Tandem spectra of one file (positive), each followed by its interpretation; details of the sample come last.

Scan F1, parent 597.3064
strong (>30%): 337.2749 [C21H37O3+]
medium (5-30%): 338.2780 155.0116 [C3H8O5P+] 261.0409 [C13H9O6+] 263.2367
weak (<5%): 335.0713 109.1008 365.1013 319.2683 119.0869
Assignment: Tentatively the lipid LPI 18:2 (C27H49O12P, [M+H]+). (p = 0.65). It comes off at 6.6 min.

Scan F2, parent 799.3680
strong (>30%): 411.1784 [C22H28NaO6+]
medium (5-30%): 412.1830 216.0770 [C11H13NaO3+•] 437.2012 [C17H34NaO11+] 413.1796 [C18H30NaO9+] 441.1895 [C23H30NaO7+]
weak (<5%): 407.1834 659.6038 217.0831 408.1856 411.1009
Assignment: Best ion formula, uncertain: C44H56NaO12+. (p = 0.70). It comes off at 6.7 min.

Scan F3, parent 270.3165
strong (>30%): 270.3170 [C18H40N+ (precursor)] 158.1910 [C10H24N+ (C8H16 lost)]
weak (<5%): 159.1941 156.1759 [C10H22N+ (C8H18 lost)]
Assignment: [M]+ of C18H40N, probably Dimethyldioctylammonium, CCCCCCCC[N+](C)(C)CCCCCCCC. (p = 0.83). It comes off at 6.7 min.
Structure candidates for C18H40N [M]+, most likely first: Dimethyldioctylammonium, CCCCCCCC[N+](C)(C)CCCCCCCC (0.83) | none of these (0.17)

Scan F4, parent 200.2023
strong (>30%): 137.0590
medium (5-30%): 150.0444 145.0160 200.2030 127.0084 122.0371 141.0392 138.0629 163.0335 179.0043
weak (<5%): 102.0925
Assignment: Best ion formula, uncertain: C12H26NO+. This scan alone may not settle the call. Much of the strong signal is not assigned to this ion. It comes off at 6.7 min.

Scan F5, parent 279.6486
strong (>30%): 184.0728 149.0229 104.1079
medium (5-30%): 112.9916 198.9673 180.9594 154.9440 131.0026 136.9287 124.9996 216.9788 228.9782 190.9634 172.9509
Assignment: No confident formula. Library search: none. It comes off at 6.8 min.

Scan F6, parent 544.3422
strong (>30%): 184.0739 [C5H15NO4P+]
medium (5-30%): 483.2511 104.1072 [C5H14NO+] 544.3426 [C28H51NO7P+ (precursor)] 86.0980 146.9815
weak (<5%): 526.3286 542.3220 184.0403 125.0017
Assignment: Likely the lipid LPC 20:4 (C28H50NO7P, [M+H]+). (p = 0.72). It comes off at 6.9 min.

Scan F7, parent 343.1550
strong (>30%): 163.0756 [C10H11O2+ (C10H12O3 lost)] 105.0340 [C7H5O+]
medium (5-30%): 164.0790 106.0368
weak (<5%): 137.0263 165.0823 215.0692
Assignment: [M+H]+ of C20H22O5; best candidate, uncertain: Di(propylene glycol) dibenzoate, CC(COCC(C)OC(=O)c1ccccc1)OC(=O)c1ccccc1. (p = 0.61). It comes off at 7.3 min.
Structure candidates for C20H22O5 [M+H]+, most likely first: Di(propylene glycol) dibenzoate, CC(COCC(C)OC(=O)c1ccccc1)OC(=O)c1ccccc1 (0.61) | 2-(2-benzoyloxypropoxy)propyl benzoate, CC(COC(=O)c1ccccc1)OCC(C)OC(=O)c1ccccc1 (0.11) | 3-(3-benzoyloxypropoxy)propyl benzoate, O=C(OCCCOCCCOC(=O)c1ccccc1)c1ccccc1 (0.10) | 2-(1-benzoyloxypropan-2-yloxy)propyl benzoate, CC(COC(=O)c1ccccc1)OC(C)COC(=O)c1ccccc1 (0.09) | none of these (0.09)

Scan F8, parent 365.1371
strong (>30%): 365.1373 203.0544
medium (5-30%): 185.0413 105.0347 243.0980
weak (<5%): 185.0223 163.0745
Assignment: The ion is C20H22NaO5+. Another ion of the same compound would help confirm this. It comes off at 7.3 min.

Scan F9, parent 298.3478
strong (>30%): 298.3481 [C20H44N+ (precursor)]
medium (5-30%): 186.2230 [C12H28N+ (C8H16 lost)] 158.1900
Assignment: The ion is C20H44N+. Class: Organonitrogen compounds. (p = 1.00). It comes off at 7.4 min.

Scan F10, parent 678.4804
strong (>30%): 133.0857 [C6H13O3+] 291.2349 247.2068 [C17H27O+] 177.1130 [C8H17O4+] 678.4796 [C35H68NO11+ (precursor)] 661.4527 [C35H65O11+ (NH3 lost)] 89.0618
medium (5-30%): 365.1092 [C14H21O11+] 292.2362 165.0932 248.2107 335.2622 [C24H33N+•] 121.0665 221.1391 [C10H21O5+]
Assignment: Likely formula C35H64O11 ([M+NH4]+, ion C35H68NO11+). Class: Phenol ethers. This scan alone may not settle the call. (p = 0.90). It comes off at 7.6 min.
Structure candidates for C35H64O11 [M+NH4]+, most likely first: CCCCCCCCCc1ccc(OCCOCCOCCOCCOCCOCCOCCOCCOCCOCCO)cc1 (0.37) | CCCCCCCCCc1ccccc1OCCOCCOCCOCCOCCOCCOCCOCCOCCOCCO (0.07) | none of these (0.56)

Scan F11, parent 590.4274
strong (>30%): 247.2067 [C17H27O+] 291.2329 [C19H31O2+] 133.0872 121.0659 [C8H9O+] 177.1119
medium (5-30%): 165.0928 [C10H13O2+] 89.0602 292.2365 573.3983 365.1041 574.4128 147.0804 [C10H11O+] 447.2547 248.2074
Assignment: Tentatively CCCCCCCCCc1ccc(OCCOCCOCCOCCOCCOCCOCCOCCO)cc1 or a related isomer (C31H56O9, [M+NH4]+). (p = 0.52). It comes off at 7.6 min.
Structure candidates for C31H56O9 [M+NH4]+, most likely first: CCCCCCC(C)(C)c1ccc(OCCOCCOCCOCCOCCOCCOCCOCCO)cc1 (0.19) | CCCCCCCCCc1ccc(OCCOCCOCCOCCOCCOCCOCCOCCO)cc1 (0.19) | none of these (0.62)

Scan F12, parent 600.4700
strong (>30%): 133.0869 [C6H13O3+] 415.2545 [C18H39O10+ (C12H27N lost)] 177.1127 [C8H17O4+] 89.0609 [C4H9O2+] 365.1063
medium (5-30%): 134.0902 221.1388 [C10H21O5+] 600.4767 [C30H66NO10+ (precursor)] 239.1544 279.0377
Assignment: Likely Polidocanol, CCCCCCCCCCCCOCCOCCOCCOCCOCCOCCOCCOCCOCCO or a close isomer (C30H62O10, [M+NH4]+). (p = 0.72). It comes off at 7.7 min.
Structure candidates for C30H62O10 [M+NH4]+, most likely first: Polidocanol, CCCCCCCCCCCCOCCOCCOCCOCCOCCOCCOCCOCCOCCO (0.72) | none of these (0.28)

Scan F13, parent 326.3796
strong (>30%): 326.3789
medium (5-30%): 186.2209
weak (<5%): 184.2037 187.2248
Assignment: The ion is C22H48N+. This scan alone may not settle the call. It comes off at 8.0 min.

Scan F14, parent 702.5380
strong (>30%): 365.1058 133.0863 [C6H13O3+] 503.3075 [C22H47O12+ (C13H29N lost)] 89.0612 177.1137 [C8H17O4+]
medium (5-30%): 702.5386 [C35H76NO12+ (precursor)] 504.3058 [C21H46NO12+ (C14H30 lost)] 459.2882 163.0641 203.0526 131.0708 [C6H11O3+] 309.1905 366.1160 175.1008
Assignment: Best ion formula, uncertain: C35H76NO12+. (p = 0.63). It comes off at 8.1 min.
Structure candidates for C35H72O12 [M+NH4]+, most likely first: CCCCCCCCCCCCCOCCOCCOCCOCCOCCOCCOCCOCCOCCOCCOCCO (0.26) | CCCCCCCCCCCC(C)OCCOCCOCCOCCOCCOCCOCCOCCOCCOCCOCCO (in silico) (0.04) | none of these (0.70)

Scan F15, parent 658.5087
strong (>30%): 133.0869 [C6H13O3+] 459.2788 177.1129 [C8H17O4+] 89.0610 [C4H9O2+]
medium (5-30%): 365.1052 134.0900 658.5139 [C33H72NO11+ (precursor)] 460.2915 221.1402 [C10H21O5+] 371.2298 [C16H35O9+] 131.0716 [C6H11O3+] 178.1139
Assignment: Best ion formula, uncertain: C33H72NO11+. This scan alone may not settle the call. (p = 0.76). It comes off at 8.1 min.
Structure candidates for C33H68O11 [M+NH4]+, most likely first: C13-Alcohol-10-ethoxylate, CCCCCCCCCCCCCOCCOCCOCCOCCOCCOCCOCCOCCOCCOCCO (0.13) | CCCCCCCCCCCC(C)OCCOCCOCCOCCOCCOCCOCCOCCOCCOCCO (0.05) | none of these (0.82)

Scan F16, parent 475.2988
strong (>30%): 307.1104 [C16H20O4P+ (C12H24 lost)] 363.1735 [C20H28O4P+ (C8H16 lost)] 251.0479 [C12H12O4P+]
medium (5-30%): 308.1123 225.0425 364.1772 252.0524 299.0614 419.2383 [C24H36O4P+ (C4H8 lost)] 223.0628 276.9781 309.1253 [C16H22O4P+ (C12H22 lost)]
weak (<5%): 147.1183 [C11H15+] 238.1434
Assignment: Likely formula C28H43O4P ([M+H]+, ion C28H44O4P+). (p = 0.89). It comes off at 8.3 min.
Structure candidates for C28H43O4P [M+H]+, most likely first: bis(2,4-ditert-butylphenyl) hydrogen phosphate, CC(C)(C)c1ccc(OP(=O)(O)Oc2ccc(C(C)(C)C)cc2C(C)(C)C)c(C(C)(C)C)c1 (0.30) | bis(2,6-ditert-butylphenyl) hydrogen phosphate, CC(C)(C)c1cccc(C(C)(C)C)c1OP(=O)(O)Oc1c(C(C)(C)C)cccc1C(C)(C)C (0.07) | CC(C)(C)CC(C)(C)c1ccc(OP(=O)(O)Oc2ccc(C(C)(C)CC(C)(C)C)cc2)cc1 (0.04) | bis(3,5-ditert-butylphenyl) hydrogen phosphate, CC(C)(C)c1cc(OP(=O)(O)Oc2cc(C(C)(C)C)cc(C(C)(C)C)c2)cc(C(C)(C)C)c1 (0.03) | none of these (0.56)

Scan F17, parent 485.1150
strong (>30%): 485.1151 [C23H21F3N2NaO3S+ (precursor)]
medium (5-30%): 301.0602 223.0624 227.0417 203.0534 225.0578 302.0609 365.1042 [C19H19F2O3S+ (C4H2FN2Na lost)] 226.0462 [C9H8F3NNaO+] 366.1059 299.0636 224.0596 300.0645
weak (<5%): 357.0754
Assignment: Best ion formula, uncertain: C23H21F3N2NaO3S+. Another ion of the same compound would help confirm this. (p = 0.86). It comes off at 8.3 min.

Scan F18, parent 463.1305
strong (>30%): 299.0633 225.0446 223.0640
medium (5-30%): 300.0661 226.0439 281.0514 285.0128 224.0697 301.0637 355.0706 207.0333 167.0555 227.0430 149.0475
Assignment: No confident formula. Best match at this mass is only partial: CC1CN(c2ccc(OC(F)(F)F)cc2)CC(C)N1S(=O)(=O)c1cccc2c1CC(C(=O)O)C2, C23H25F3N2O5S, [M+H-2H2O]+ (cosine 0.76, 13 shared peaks). It comes off at 8.3 min.

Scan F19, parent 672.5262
strong (>30%): 133.0861 [C6H13O3+] 459.2796 177.1158 [C11H15NO+•] 365.1030
medium (5-30%): 672.5284 [C34H74NO11+ (precursor)] 460.2858 89.0623 577.5217
Assignment: Best ion formula, uncertain: C34H74NO11+. Class: Organooxygen compounds. This scan alone may not settle the call. (p = 0.77). It comes off at 8.5 min.

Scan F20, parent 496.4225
strong (>30%): 133.0868 89.0611 283.1755 [C12H27O7+] 177.1139
medium (5-30%): 365.1038 203.0590 239.1530
Assignment: Likely formula C26H54O7 ([M+NH4]+, ion C26H58NO7+). Class: Organooxygen compounds. (p = 0.90). It comes off at 8.5 min.
Structure candidates for C26H54O7 [M+NH4]+, most likely first: 3,6,9,12,15,18-Hexaoxadotriacontan-1-ol, CCCCCCCCCCCCCCOCCOCCOCCOCCOCCOCCO (0.30) | CCCCCCCCCCCCC(C)OCCOCCOCCOCCOCCOCCO (in silico) (0.07) | none of these (0.63)

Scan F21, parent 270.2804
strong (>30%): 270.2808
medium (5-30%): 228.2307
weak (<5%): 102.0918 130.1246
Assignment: Best ion formula, uncertain: C17H36NO+. It comes off at 8.6 min.

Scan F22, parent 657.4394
strong (>30%): 323.1866 [C18H27O5+] 267.1233 [C14H19O5+]
medium (5-30%): 415.1763 [C23H27O7+] 527.3028 [C31H43O7+ (C8H18O lost)] 471.2386 [C27H35O7+ (C12H26O lost)] 324.1897 433.1859 [C23H29O8+] 268.1262 219.1745 [C15H23O+] 163.1124 [C11H15O+] 528.3062 379.2497 [C22H35O5+] 416.1827 149.0605 [C9H9O2+]
Assignment: [M+H]+ of C39H60O8; best candidate, uncertain: CC(C)(C)c1cc(CCC(=O)OCC(CO)(CO)COC(=O)CCc2cc(C(C)(C)C)c(O)c(C(C)(C)C)c2)cc(C(C)(C)C)c1O. Class: Benzene and substituted derivatives. (p = 0.65). It comes off at 8.7 min.
Structure candidates for C39H60O8 [M+H]+, most likely first: CC(C)(C)c1cc(CCC(=O)OCC(CO)(CO)COC(=O)CCc2cc(C(C)(C)C)c(O)c(C(C)(C)C)c2)cc(C(C)(C)C)c1O (0.65) | CC(C)(C)c1cc(CCC(=O)OCC(C)(COC(=O)CCc2cc(C(C)(C)C)c(O)c(C(C)(C)C)c2)C(O)O)cc(C(C)(C)C)c1O (0.07) | none of these (0.28)

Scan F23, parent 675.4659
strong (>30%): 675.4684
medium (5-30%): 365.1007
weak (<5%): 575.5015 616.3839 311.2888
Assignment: Best ion formula, uncertain: C34H68NaO11+. Another ion of the same compound would help confirm this. It comes off at 8.9 min.

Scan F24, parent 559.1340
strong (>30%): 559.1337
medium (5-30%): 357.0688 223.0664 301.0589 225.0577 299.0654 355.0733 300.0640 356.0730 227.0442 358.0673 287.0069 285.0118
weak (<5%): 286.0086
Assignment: Reads as siloxane background ion. This scan alone may not settle the call. (p = 0.93). It comes off at 9.0 min.

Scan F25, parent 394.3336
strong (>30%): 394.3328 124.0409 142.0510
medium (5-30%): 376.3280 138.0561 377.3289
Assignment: Fragments with one fitting formula: 142.0510 C6H8NO3+, 138.0561 C7H8NO2+. No confident formula. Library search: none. It comes off at 9.2 min.

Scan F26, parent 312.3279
strong (>30%): 312.3272 [C20H42NO+ (precursor)]
medium (5-30%): 88.0770 [C4H10NO+]
weak (<5%): 310.3114
Assignment: The ion is C20H42NO+. This scan alone may not settle the call. (p = 0.95). It comes off at 9.4 min.

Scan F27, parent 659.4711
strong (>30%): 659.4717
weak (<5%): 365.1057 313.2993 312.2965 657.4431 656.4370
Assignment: The ion is C34H68NaO10+. Another ion of the same compound would help confirm this. It comes off at 9.5 min.

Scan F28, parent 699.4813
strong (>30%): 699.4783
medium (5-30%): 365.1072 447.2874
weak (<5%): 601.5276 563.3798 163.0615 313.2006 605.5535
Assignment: Best ion formula, uncertain: C39H70O8P+. What was isolated is the M+2 isotope of that ion. It comes off at 9.5 min.

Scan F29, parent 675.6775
strong (>30%): 338.3432 [C22H44NO+] 339.3459
medium (5-30%): 321.3163 [C22H41O+] 303.3027 [C17H39N2O2+] 135.1174 [C10H15+] 322.3185 114.0928 [C6H12NO+]
weak (<5%): 97.1023 [C7H13+] 139.1123 [C9H15O+] 149.1345 226.2144 125.1345 365.1055 184.1686
Assignment: Tentatively the lipid FA 22:1 amide (C22H43NO, [2M+H]+). Another ion of the same compound would help confirm this. (p = 0.52). It comes off at 9.8 min.

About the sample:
Source given for the study: food metagenome
Mass spectrometer: maXis
Run details: extract: ethanol-water (19:1); setting: solid material, frozen; material: Maple_syrup_100_maple; food category: food_source_plant; method: C18 reverse phase UHPLC, ESI positive, Bruker maXis impact HD
Title: GFOP - Food - Beverage - Data set 1
